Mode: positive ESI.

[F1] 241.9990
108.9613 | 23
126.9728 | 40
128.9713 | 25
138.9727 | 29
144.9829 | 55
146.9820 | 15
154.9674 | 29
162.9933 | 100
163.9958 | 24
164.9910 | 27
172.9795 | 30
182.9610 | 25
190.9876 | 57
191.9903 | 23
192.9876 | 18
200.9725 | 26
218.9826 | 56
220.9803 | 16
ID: Likely inorganic or metal-containing ion. Elutes at 0.2 min.

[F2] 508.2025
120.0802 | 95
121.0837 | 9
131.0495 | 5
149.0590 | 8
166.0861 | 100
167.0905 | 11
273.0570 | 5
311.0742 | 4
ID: Best ion formula, uncertain: C21H34NO13+. Another ion of the same compound would help confirm this. Elutes at 0.6 min.
Fragment ions: m/z 120.0802 C8H10N+; m/z 131.0495 C9H7O+; m/z 149.0590 C9H9O2+; m/z 166.0861 C9H12NO2+

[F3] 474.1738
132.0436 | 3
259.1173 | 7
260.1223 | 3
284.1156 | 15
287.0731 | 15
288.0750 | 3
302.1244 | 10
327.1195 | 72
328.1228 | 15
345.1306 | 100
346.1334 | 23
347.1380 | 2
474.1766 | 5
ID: [M+H]+ of C20H23N7O7, probably Folinic acid, Nc1nc(=O)c2c([nH]1)NCC(CNc1ccc(C(=O)NC(CCC(=O)O)C(=O)O)cc1)N2C=O. Elutes at 1.1 min.
Ranked candidates for C20H23N7O7 [M+H]+: 74% Folinic acid, Nc1nc(=O)c2c([nH]1)NCC(CNc1ccc(C(=O)NC(CCC(=O)O)C(=O)O)cc1)N2C=O; 5% CN1C(=O)c2nc(N)nc(=O)n2CC1CNc1ccc(C(=O)NC(CCC(=O)O)C(=O)O)cc1; 3% 10-Formyltetrahydrofolate, Nc1nc2c(c(=O)[nH]1)NC(CN(C=O)c1ccc(C(=O)NC(CCC(=O)O)C(=O)O)cc1)CN2; 18% none of these
Fragment ions: m/z 287.0731 C8H11N6O6+ (C12H13NO lost); m/z 474.1766 C20H24N7O7+ precursor

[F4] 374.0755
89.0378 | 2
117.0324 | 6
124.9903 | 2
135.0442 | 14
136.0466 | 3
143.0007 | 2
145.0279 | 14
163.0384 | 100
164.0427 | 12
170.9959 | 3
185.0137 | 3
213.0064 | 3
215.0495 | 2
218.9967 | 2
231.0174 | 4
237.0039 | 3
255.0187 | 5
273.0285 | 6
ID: Not annotated. Elutes at 2.2 min.

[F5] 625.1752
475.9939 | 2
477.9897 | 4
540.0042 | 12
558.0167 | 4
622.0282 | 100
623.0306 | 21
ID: Ion formula C28H33O16+; adduct and structure open. Some main peaks are unassigned, so the spectrum may be mixed. Elutes at 3.2 min.

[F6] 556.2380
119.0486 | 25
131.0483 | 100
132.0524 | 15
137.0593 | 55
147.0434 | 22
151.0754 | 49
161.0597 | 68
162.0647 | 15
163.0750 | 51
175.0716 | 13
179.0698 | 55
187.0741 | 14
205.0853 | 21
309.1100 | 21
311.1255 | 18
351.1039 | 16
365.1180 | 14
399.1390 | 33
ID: [M+NH4]+ of C26H34O12; a weak lead is COc1cc(C(OC2OC(CO)C(O)C(O)C2O)C(CO)Oc2ccc(C=CCO)cc2OC)ccc1O or something close to it. Elutes at 3.3 min.
Ranked candidates for C26H34O12 [M+NH4]+: 6% COc1ccc(C(OC2OC(CO)C(O)C(O)C2O)C(CO)Oc2ccc(C=CCO)cc2OC)cc1O; 5% Citrusin A, COc1cc(C=CCO)ccc1OC(CO)C(O)c1ccc(OC2OC(CO)C(O)C(O)C2O)c(OC)c1; 3% COc1cc(C(OC2OC(CO)C(O)C(O)C2O)C(CO)Oc2ccc(C=CCO)cc2OC)ccc1O; 86% none of these
Fragment ions: m/z 119.0486 C8H7O+; m/z 131.0483 C9H7O+; m/z 137.0593 C8H9O2+; m/z 147.0434 C9H7O2+; m/z 151.0754 C9H11O2+; m/z 161.0597 C10H9O2+; m/z 163.0750 C10H11O2+; m/z 179.0698 C10H11O3+; m/z 187.0741 C12H11O2+; m/z 205.0853 C12H13O3+; m/z 351.1039 C17H19O8+

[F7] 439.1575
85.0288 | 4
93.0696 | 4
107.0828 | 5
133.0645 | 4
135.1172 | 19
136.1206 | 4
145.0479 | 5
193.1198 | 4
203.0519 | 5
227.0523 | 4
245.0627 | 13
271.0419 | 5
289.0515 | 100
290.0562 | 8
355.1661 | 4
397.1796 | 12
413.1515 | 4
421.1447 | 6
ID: Ion C19H28NaO10+, likely [M+Na]+ of C19H28O10; structure open. Elutes at 3.6 min.
Fragment ions: m/z 93.0696 C7H9+; m/z 133.0645 C9H9O+; m/z 135.1172 C10H15+; m/z 145.0479 C6H9O4+; m/z 203.0519 C6H12NaO6+; m/z 227.0523 C8H12NaO6+; m/z 245.0627 C8H14NaO7+ (C11H14O3 lost); m/z 289.0515 C9H14NaO9+ (C10H14O lost); m/z 421.1447 C19H26NaO9+ (H2O lost)

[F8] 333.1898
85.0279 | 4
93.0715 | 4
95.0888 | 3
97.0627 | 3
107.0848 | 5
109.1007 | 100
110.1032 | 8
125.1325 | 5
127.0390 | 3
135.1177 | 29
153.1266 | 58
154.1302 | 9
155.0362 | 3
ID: Ion C16H29O7+, likely [M+H]+ of C16H28O7; structure open. Elutes at 3.7 min.
Fragment ions: m/z 107.0848 C8H11+; m/z 109.1007 C8H13+; m/z 125.1325 C9H17+; m/z 153.1266 C10H17O+ (C6H12O6 lost)

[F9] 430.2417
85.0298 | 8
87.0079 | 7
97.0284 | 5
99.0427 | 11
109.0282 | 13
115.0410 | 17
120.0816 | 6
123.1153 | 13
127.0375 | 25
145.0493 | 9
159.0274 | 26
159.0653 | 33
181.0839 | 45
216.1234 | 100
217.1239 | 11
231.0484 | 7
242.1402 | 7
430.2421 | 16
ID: [M+H]+ of C21H35NO8, probably COC(=O)CCC(=O)OCCN1C(C)(C)CC(OC(=O)CCC(=O)OC)CC1(C)C. A better scan would help confirm this. Elutes at 3.9 min.
Ranked candidates for C21H35NO8 [M+H]+: 73% COC(=O)CCC(=O)OCCN1C(C)(C)CC(OC(=O)CCC(=O)OC)CC1(C)C; 27% none of these
Fragment ions: m/z 87.0079 C3H3O3+; m/z 97.0284 C5H5O2+; m/z 99.0427 C5H7O2+; m/z 109.0282 C6H5O2+; m/z 115.0410 C8H5N+•; m/z 123.1153 C9H15+; m/z 127.0375 C6H7O3+; m/z 145.0493 C6H9O4+; m/z 159.0274 C6H7O5+; m/z 159.0653 C7H11O4+; m/z 181.0839 C10H13O3+; m/z 216.1234 C10H18NO4+; m/z 231.0484 C9H11O7+ (C12H25NO lost); m/z 430.2421 C21H36NO8+ precursor

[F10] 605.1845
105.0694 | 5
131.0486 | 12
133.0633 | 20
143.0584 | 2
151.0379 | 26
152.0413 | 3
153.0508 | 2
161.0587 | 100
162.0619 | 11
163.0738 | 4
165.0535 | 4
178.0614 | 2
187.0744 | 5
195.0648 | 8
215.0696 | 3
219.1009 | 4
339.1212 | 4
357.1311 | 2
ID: Best ion formula, uncertain: C29H33O14+. Elutes at 3.9 min.
Fragment ions: m/z 105.0694 C8H9+; m/z 131.0486 C9H7O+; m/z 133.0633 C9H9O+; m/z 151.0379 C8H7O3+; m/z 161.0587 C10H9O2+; m/z 187.0744 C12H11O2+; m/z 195.0648 C10H11O4+

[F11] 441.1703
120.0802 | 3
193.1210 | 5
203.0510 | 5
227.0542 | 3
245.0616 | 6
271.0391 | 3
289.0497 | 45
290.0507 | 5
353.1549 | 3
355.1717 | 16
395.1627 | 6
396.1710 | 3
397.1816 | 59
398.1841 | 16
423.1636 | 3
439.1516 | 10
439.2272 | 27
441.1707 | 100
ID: Ion C19H30NaO10+, likely [M+Na]+ of C19H30O10; structure open. Elutes at 4.0 min.
Fragment ions: m/z 193.1210 C12H17O2+; m/z 203.0510 C6H12NaO6+; m/z 227.0542 C10H11O6+; m/z 245.0616 C8H14NaO7+ (C11H16O3 lost); m/z 289.0497 C9H14NaO9+ (C10H16O lost); m/z 353.1549 C16H26NaO7+ (C3H4O3 lost); m/z 355.1717 C16H28NaO7+ (C3H2O3 lost); m/z 397.1816 C18H30NaO8+ (CO2 lost); m/z 423.1636 C19H28NaO9+ (H2O lost); m/z 441.1707 C19H30NaO10+ precursor

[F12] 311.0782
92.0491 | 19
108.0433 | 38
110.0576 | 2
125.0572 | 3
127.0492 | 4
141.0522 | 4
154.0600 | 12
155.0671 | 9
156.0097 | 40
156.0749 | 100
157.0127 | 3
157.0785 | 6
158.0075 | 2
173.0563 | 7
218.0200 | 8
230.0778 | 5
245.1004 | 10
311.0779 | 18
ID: [M+H]+ of C12H14N4O4S, probably Sulfadimethoxine, COc1cc(NS(=O)(=O)c2ccc(N)cc2)nc(OC)n1. Elutes at 4.4 min.
Ranked candidates for C12H14N4O4S [M+H]+: 79% Sulfadimethoxine, COc1cc(NS(=O)(=O)c2ccc(N)cc2)nc(OC)n1; 9% sulphamoprine, COc1cc(OC)nc(NS(=O)(=O)c2ccc(N)cc2)n1; 5% Sulfadoxine, COc1ncnc(NS(=O)(=O)c2ccc(N)cc2)c1OC; 7% none of these
Fragment ions: m/z 92.0491 C6H6N+; m/z 108.0433 C6H6NO+; m/z 127.0492 C5H7N2O2+ (C7H8N2O2S lost); m/z 154.0600 C6H8N3O2+ (C6H7NO2S lost); m/z 156.0749 C6H10N3O2+ (C6H5NO2S lost); m/z 311.0779 C12H15N4O4S+ precursor

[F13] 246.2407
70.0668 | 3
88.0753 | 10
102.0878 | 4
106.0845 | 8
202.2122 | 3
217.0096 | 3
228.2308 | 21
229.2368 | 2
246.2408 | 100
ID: Ion formula C14H32NO2+; adduct and structure open. A better scan would help confirm this. Elutes at 5.1 min.
Fragment ions: m/z 228.2308 C14H30NO+ (H2O lost); m/z 246.2408 C14H32NO2+ precursor

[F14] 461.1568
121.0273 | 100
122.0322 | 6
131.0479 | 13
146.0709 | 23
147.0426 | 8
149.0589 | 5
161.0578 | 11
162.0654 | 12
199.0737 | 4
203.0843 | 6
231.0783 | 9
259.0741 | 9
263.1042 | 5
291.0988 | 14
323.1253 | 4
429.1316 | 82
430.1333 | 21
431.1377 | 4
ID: Ion C27H25O7+, likely [M+H]+ of C27H24O7; structure open. Elutes at 5.8 min.
Fragment ions: m/z 121.0273 C7H5O2+; m/z 131.0479 C9H7O+; m/z 146.0709 C10H10O+•; m/z 147.0426 C9H7O2+; m/z 149.0589 C9H9O2+; m/z 199.0737 C13H11O2+; m/z 203.0843 C16H11+; m/z 231.0783 C17H11O+; m/z 259.0741 C18H11O2+; m/z 263.1042 C18H15O2+ (C9H10O5 lost); m/z 291.0988 C19H15O3+ (C8H10O4 lost); m/z 323.1253 C20H19O4+ (C7H6O3 lost); m/z 429.1316 C26H21O6+ (CH4O lost)

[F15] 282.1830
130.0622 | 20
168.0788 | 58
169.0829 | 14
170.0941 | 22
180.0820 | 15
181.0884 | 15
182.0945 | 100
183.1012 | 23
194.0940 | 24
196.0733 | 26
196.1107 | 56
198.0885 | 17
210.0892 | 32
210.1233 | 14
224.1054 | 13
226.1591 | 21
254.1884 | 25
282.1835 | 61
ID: Mass differences fit CO to 254.1884. Elutes at 6.1 min.

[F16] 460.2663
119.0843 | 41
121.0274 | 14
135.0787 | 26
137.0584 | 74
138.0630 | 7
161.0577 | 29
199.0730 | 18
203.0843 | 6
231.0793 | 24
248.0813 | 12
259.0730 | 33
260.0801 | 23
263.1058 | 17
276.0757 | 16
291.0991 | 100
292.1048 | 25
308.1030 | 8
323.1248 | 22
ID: Best ion formula, uncertain: C26H38NO6+. A better scan would help confirm this. Some main peaks are unassigned, so the spectrum may be mixed. Elutes at 6.3 min.

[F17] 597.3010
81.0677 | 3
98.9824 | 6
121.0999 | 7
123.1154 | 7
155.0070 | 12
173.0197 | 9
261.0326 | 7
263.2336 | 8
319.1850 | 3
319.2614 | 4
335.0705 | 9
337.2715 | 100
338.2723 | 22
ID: Tentatively the lipid LPI 18:2 (C27H49O12P, [M+H]+). Elutes at 6.6 min.
Fragment ions: m/z 121.0999 C9H13+; m/z 123.1154 C9H15+; m/z 173.0197 C3H10O6P+; m/z 335.0705 C9H20O11P+; m/z 337.2715 C21H37O3+

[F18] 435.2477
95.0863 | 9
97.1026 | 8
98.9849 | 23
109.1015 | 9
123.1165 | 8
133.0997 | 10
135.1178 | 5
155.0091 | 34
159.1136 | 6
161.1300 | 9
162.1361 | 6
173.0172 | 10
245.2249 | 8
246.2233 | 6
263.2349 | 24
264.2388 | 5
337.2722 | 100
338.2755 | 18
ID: Tentatively the lipid LPA 18:2 (C21H39O7P, [M+H]+). Elutes at 7.1 min.
Fragment ions: m/z 95.0863 C7H11+; m/z 98.9849 H4O4P+; m/z 109.1015 C8H13+; m/z 123.1165 C9H15+; m/z 133.0997 C10H13+; m/z 155.0091 C3H8O5P+; m/z 245.2249 C18H29+ (C3H11O7P lost); m/z 263.2349 C18H31O+ (C3H9O6P lost); m/z 337.2722 C21H37O3+ (H3PO4 lost)

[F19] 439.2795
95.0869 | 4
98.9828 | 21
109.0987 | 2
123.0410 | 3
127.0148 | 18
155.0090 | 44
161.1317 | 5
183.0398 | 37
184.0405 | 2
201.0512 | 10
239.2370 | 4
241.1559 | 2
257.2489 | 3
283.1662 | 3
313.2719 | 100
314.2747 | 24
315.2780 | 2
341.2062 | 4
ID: [M+H]+ of C21H43O7P; a weak lead is CCCCCCCCCCCCCCCC(=O)OCC(O)COP(=O)(O)OCC or something close to it. Class: Glycerophospholipids. Elutes at 7.9 min.
Ranked candidates for C21H43O7P [M+H]+: 69% CCCCCCCCCCCCCCCC(=O)OCC(O)COP(=O)(O)OCC; 7% CCCCCCCCCCCCCCCC(=O)OCC(O)COP(=O)(OC)OC; 24% none of these
Fragment ions: m/z 98.9828 H4O4P+; m/z 127.0148 C2H8O4P+; m/z 155.0090 C3H8O5P+; m/z 161.1317 C12H17+; m/z 183.0398 C5H12O5P+; m/z 201.0512 C5H14O6P+; m/z 239.2370 C16H31O+; m/z 313.2719 C19H37O3+ (C2H7O4P lost); m/z 341.2062 C15H34O6P+ (C6H10O lost)

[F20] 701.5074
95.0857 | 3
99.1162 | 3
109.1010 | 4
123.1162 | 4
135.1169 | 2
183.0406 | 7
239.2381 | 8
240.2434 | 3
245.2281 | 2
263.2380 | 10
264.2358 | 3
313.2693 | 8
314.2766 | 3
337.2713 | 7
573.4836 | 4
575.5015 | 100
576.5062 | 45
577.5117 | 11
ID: [M+H]+ of C39H73O8P; a weak lead is 1-palmitoyl-2-linoleoyl-glycero-3-phosphoethanol, CCCCCC=CCC=CCCCCCCCC(=O)OC(COC(=O)CCCCCCCCCCCCCCC)COP(=O)(O)OCC or something close to it. Elutes at 8.9 min.
Ranked candidates for C39H73O8P [M+H]+: 56% 1-palmitoyl-2-linoleoyl-glycero-3-phosphoethanol, CCCCCC=CCC=CCCCCCCCC(=O)OC(COC(=O)CCCCCCCCCCCCCCC)COP(=O)(O)OCC; 13% CCCCCC=CCC=CCCCCCCCC(=O)OCC(COP(=O)(O)OCC)OC(=O)CCCCCCCCCCCCCCC; 3% CCCCCC=CCC=CCCCCCCCC(=O)OC(COC(=O)C(C)CCCCCCCCCCCCC)COP(=O)(O)OCC; 28% none of these
Fragment ions: m/z 183.0406 C5H12O5P+; m/z 337.2713 C21H37O3+; m/z 575.5015 C37H67O4+ (C2H7O4P lost)

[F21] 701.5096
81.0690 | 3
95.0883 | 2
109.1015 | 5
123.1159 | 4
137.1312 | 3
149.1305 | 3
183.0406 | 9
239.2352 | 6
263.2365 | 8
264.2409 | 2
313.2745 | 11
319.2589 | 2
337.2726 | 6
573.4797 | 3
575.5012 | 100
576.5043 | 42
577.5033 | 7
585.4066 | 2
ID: [M+H]+ of C39H73O8P; a weak lead is 1-palmitoyl-2-linoleoyl-glycero-3-phosphoethanol, CCCCCC=CCC=CCCCCCCCC(=O)OC(COC(=O)CCCCCCCCCCCCCCC)COP(=O)(O)OCC or something close to it. Elutes at 9.4 min.
Ranked candidates for C39H73O8P [M+H]+: 56% 1-palmitoyl-2-linoleoyl-glycero-3-phosphoethanol, CCCCCC=CCC=CCCCCCCCC(=O)OC(COC(=O)CCCCCCCCCCCCCCC)COP(=O)(O)OCC; 13% CCCCCC=CCC=CCCCCCCCC(=O)OCC(COP(=O)(O)OCC)OC(=O)CCCCCCCCCCCCCCC; 3% CCCCCC=CCC=CCCCCCCCC(=O)OC(COC(=O)C(C)CCCCCCCCCCCCC)COP(=O)(O)OCC; 28% none of these
Fragment ions: m/z 109.1015 C8H13+; m/z 183.0406 C5H12O5P+; m/z 239.2352 C16H31O+; m/z 263.2365 C18H31O+; m/z 313.2745 C19H37O3+; m/z 337.2726 C21H37O3+; m/z 575.5012 C37H67O4+ (C2H7O4P lost)

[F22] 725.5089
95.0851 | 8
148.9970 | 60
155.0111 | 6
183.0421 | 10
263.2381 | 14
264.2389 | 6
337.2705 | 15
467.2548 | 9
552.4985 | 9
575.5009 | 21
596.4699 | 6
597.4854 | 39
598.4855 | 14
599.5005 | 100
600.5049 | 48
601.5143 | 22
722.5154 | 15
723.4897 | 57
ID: [M+H]+ of C41H73O8P; a weak lead is CCCCCC=CCC=CCCCCCCCC(=O)OCC(COP(=O)(O)OCC)OC(=O)CCCCCCCC=CCC=CCCCCC or something close to it. Elutes at 9.7 min.
Ranked candidates for C41H73O8P [M+H]+: 53% CCCCCC=CCC=CCCCCCCCC(=O)OCC(COP(=O)(O)OCC)OC(=O)CCCCCCCC=CCC=CCCCCC; 7% CCC=CCC=CCC=CCCCCCCCCCC(=O)OC(COC(=O)CCCCCCCC=CCCCCCC)COP(=O)(O)OCC; 3% CCCCC=CCC=CCCCCCCCC(=O)OCC(COP(=O)(O)OCC)OC(=O)CCCCCCCC=CCC=CCCCCCC; 37% none of these
Fragment ions: m/z 95.0851 C7H11+; m/z 337.2705 C21H37O3+; m/z 467.2548 C25H40O6P+; m/z 575.5009 C37H67O4+ (C4H7O4P lost); m/z 599.5005 C39H67O4+ (C2H7O4P lost); m/z 601.5143 C39H69O4+ (C2H5O4P lost)

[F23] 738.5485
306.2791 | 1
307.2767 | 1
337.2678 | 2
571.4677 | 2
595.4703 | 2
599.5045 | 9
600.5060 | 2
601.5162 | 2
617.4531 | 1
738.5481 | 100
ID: Likely the lipid HexCer 34:1;O3 (C40H77NO9, [M+Na]+). Another ion of the same compound would help confirm this. Elutes at 9.9 min.
Fragment ions: m/z 306.2791 C20H36NO+; m/z 337.2678 C19H38NaO3+; m/z 599.5045 C39H67O4+ (CH10NNaO5 lost); m/z 617.4531 C32H66NaO9+ (C8H11N lost); m/z 738.5481 C40H77NNaO9+ precursor

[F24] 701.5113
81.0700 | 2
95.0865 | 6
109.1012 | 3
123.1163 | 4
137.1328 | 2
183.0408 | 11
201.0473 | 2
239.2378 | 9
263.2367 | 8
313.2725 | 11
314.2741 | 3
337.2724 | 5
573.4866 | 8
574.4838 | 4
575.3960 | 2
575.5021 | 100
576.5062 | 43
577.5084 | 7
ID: [M+H]+ of C39H73O8P; a weak lead is 1-palmitoyl-2-linoleoyl-glycero-3-phosphoethanol, CCCCCC=CCC=CCCCCCCCC(=O)OC(COC(=O)CCCCCCCCCCCCCCC)COP(=O)(O)OCC or something close to it. Elutes at 10.0 min.
Ranked candidates for C39H73O8P [M+H]+: 56% 1-palmitoyl-2-linoleoyl-glycero-3-phosphoethanol, CCCCCC=CCC=CCCCCCCCC(=O)OC(COC(=O)CCCCCCCCCCCCCCC)COP(=O)(O)OCC; 13% CCCCCC=CCC=CCCCCCCCC(=O)OCC(COP(=O)(O)OCC)OC(=O)CCCCCCCCCCCCCCC; 3% CCCCCC=CCC=CCCCCCCCC(=O)OC(COC(=O)C(C)CCCCCCCCCCCCC)COP(=O)(O)OCC; 28% none of these
Fragment ions: m/z 123.1163 C9H15+; m/z 183.0408 C5H12O5P+; m/z 239.2378 C16H31O+; m/z 263.2367 C18H31O+; m/z 313.2725 C19H37O3+; m/z 337.2724 C21H37O3+; m/z 573.4866 C37H65O4+ (C2H9O4P lost); m/z 575.5021 C37H67O4+ (C2H7O4P lost)

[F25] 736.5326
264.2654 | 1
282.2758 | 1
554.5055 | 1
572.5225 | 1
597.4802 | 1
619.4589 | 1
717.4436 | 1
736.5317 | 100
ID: Tentatively the lipid HexCer 34:2;O3 (C40H75NO9, [M+Na]+). Another ion of the same compound would help confirm this. Elutes at 10.0 min.
Fragment ions: m/z 264.2654 C16H35NNa+; m/z 554.5055 C38H66O2+•; m/z 572.5225 C34H70NO5+ (C6H5NaO4 lost); m/z 597.4802 C37H66NaO4+ (C3H9NO5 lost); m/z 619.4589 C37H63O7+ (C3H12NNaO2 lost); m/z 736.5317 C40H75NNaO9+ precursor

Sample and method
Source given for the study: food metagenome
Instrument: maXis
Study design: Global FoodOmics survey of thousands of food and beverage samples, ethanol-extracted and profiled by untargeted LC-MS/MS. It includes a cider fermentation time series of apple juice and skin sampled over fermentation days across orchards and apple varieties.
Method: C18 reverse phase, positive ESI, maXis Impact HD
Extract: ethanol-water
Material: food
Study: GFOP - Food - Plate1-26;28
